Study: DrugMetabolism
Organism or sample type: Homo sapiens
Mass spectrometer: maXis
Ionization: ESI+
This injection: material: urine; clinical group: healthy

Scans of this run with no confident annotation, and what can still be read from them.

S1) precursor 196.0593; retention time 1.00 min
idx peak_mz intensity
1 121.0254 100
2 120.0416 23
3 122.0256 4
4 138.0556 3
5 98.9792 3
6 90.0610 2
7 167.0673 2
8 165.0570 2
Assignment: The ion is C9H10NO4+. A better scan would help confirm this. Much of the strong signal is not assigned to this ion.

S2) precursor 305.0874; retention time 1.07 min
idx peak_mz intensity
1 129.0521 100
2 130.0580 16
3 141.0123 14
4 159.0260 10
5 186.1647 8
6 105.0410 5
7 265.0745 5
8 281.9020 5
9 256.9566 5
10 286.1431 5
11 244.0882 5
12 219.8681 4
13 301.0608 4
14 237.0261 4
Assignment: The ion is C12H17O9+. A better scan would help confirm this. Much of the strong signal is not assigned to this ion.

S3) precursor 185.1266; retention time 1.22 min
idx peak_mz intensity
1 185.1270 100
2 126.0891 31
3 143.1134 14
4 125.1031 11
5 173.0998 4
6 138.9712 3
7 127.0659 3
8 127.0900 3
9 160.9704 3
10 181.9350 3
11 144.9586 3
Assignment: The ion is C9H17N2O2+. A better scan would help confirm this.

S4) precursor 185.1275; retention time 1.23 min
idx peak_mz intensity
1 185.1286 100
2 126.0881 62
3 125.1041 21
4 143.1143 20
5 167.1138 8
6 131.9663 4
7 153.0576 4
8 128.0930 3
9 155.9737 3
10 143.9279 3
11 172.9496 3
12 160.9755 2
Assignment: The ion is C9H17N2O2+. A better scan would help confirm this. Much of the strong signal is not assigned to this ion.

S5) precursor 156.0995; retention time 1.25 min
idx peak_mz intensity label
1 112.0715 100 C4H11NNaO+
2 156.1004 41 precursor
3 139.1364 10
4 98.9781 7
5 135.0473 7
6 109.0633 6 C5H10NaO+
7 122.0511 4
Assignment: Best ion formula, uncertain: C6H15NNaO2+.

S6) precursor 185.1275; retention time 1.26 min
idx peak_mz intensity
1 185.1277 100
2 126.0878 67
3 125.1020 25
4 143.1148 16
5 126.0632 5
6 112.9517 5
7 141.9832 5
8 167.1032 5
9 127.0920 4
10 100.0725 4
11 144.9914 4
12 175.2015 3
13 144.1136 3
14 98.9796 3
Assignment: The ion is C9H17N2O2+. A better scan would help confirm this. Much of the strong signal is not assigned to this ion.

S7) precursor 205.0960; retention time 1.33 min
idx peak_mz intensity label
1 188.0686 100 C11H10NO2+
2 146.0558 23
3 189.0741 11
4 205.0956 10 precursor
5 188.0351 4
6 144.0782 3
7 119.0659 3
8 143.0682 2
9 184.0714 2
10 115.0538 2
Assignment: [M+H]+ of C11H12N2O2, probably Tryptophan, NC(Cc1c[nH]c2ccccc12)C(=O)O. A better scan would help confirm this.
Ranked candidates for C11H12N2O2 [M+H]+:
Tryptophan, NC(Cc1c[nH]c2ccccc12)C(=O)O (87%)
something else (13%)

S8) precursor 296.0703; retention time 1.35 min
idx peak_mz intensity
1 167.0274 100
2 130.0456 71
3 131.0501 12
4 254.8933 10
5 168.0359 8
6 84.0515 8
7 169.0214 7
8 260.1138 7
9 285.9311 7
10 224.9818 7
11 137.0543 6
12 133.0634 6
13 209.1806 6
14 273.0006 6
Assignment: Neutral losses: C5H7NO3 to 167.0274. Tentative formulas, best first: C12H14N3O4S+, score 0.55. The first would be C12H13N3O4S as [M+H]+. Under C12H14N3O4S+: peaks explained: 167.0274 C7H7N2OS+, 137.0543 C3H9N2O4+, 133.0634 C9H9O+.

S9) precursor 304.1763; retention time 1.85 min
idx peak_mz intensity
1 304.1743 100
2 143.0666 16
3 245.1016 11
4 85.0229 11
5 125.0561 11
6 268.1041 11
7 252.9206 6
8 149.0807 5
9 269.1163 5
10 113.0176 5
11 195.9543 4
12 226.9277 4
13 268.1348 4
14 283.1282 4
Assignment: Best ion formula, uncertain: C14H26NO6+. A better scan would help confirm this.

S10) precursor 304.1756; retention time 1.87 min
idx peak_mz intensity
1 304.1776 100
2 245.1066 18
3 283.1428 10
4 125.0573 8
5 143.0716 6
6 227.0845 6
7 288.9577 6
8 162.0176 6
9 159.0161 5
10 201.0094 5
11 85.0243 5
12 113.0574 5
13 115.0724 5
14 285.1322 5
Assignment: Best ion formula, uncertain: C14H26NO6+. A better scan would help confirm this.

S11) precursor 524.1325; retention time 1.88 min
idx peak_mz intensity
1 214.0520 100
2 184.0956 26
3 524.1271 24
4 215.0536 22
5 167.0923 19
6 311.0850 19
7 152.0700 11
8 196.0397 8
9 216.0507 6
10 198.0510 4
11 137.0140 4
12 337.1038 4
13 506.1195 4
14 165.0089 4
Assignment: Tentative formulas, best first: C23H27NO11P+, score 0.31; C22H26N3O10S+, score 0.13.

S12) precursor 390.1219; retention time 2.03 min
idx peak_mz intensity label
1 390.1209 100 precursor
2 214.0876 29 C10H16NO2S+
3 196.0796 3
4 166.0836 2
5 375.2145 2
6 215.0952 1
7 342.1138 1 C15H20NO8+
8 150.0903 1 C9H12NO+
9 123.0633 1 C4H11O4+
10 148.0740 1 C9H10NO+
11 334.0579 1
12 216.0334 1
13 180.0515 1
14 209.0304 1
Assignment: Likely formula C16H24NO8S ([M]+, ion C16H24NO8S+). Likely class: Cinnamic acids and derivatives. A better scan would help confirm this.
Ranked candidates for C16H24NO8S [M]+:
COc1cc(C=CC(=O)OCC[N+](C)(C)C)cc(OC)c1OS(=O)(=O)O (in silico) (12%)
something else (88%)

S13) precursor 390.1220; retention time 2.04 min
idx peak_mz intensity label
1 390.1232 100 precursor
2 214.0919 20 C6H16NO7+
3 196.0824 6 C6H14NO6+
4 339.1911 4
5 202.0480 3 C11H8NO3+
6 227.9226 3
7 251.0902 3 C13H15O5+
8 288.0035 3
9 311.0109 2
10 348.0743 2 C13H18NO8S+
11 193.0867 2
12 210.0301 2
13 181.0153 2 C5H9O5S+
14 217.0822 2
Assignment: Likely formula C16H24NO8S ([M]+, ion C16H24NO8S+). A better scan would help confirm this.
Ranked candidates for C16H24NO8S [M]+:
COc1cc(C=CC(=O)OCC[N+](C)(C)C)cc(OC)c1OS(=O)(=O)O (in silico) (12%)
something else (88%)

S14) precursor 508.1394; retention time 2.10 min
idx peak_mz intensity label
1 198.0572 100 C9H12NO2S+
2 151.0969 27 C6H15O4+
3 508.1387 25 precursor
4 199.0588 9
5 168.1001 9 C9H14NO2+
6 311.0867 7
7 136.0733 6
8 180.0492 4 C5H10NO6+
9 200.0537 4
10 165.0109 4
11 152.1013 3
12 135.0513 3
Assignment: Best ion formula, uncertain: C22H26N3O9S+.
Ranked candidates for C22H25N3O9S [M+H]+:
COc1c(C)cnc(CS(=O)c2nc3ccc(OC4OC(C(=O)O)C(O)C(O)C4O)cc3[nH]2)c1C (in silico) (14%)
something else (86%)

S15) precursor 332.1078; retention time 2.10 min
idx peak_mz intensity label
1 149.0587 100 C9H9O2+
2 198.0581 27 C9H12NO2S+
3 151.0984 20
4 330.1097 10
5 154.0841 9 C8H12NO2+
6 135.0546 9 C7H7N2O+
7 180.0458 9 C9H10NOS+
8 330.1437 8
9 150.0580 8 C5H12NO2S+
10 329.8848 7
11 219.1047 7
12 149.0253 6 C5H9O3S+
13 228.8607 6
14 177.0611 6
Assignment: Tentatively COc1c(C)cnc(CS(=O)c2nc3ccc(O)cc3[nH]2)c1C (C16H17N3O3S, [M+H]+). A better scan would help confirm this.
Ranked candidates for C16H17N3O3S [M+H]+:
COc1c(C)cnc(CS(=O)c2nc3ccc(O)cc3[nH]2)c1C (62%)
something else (38%)
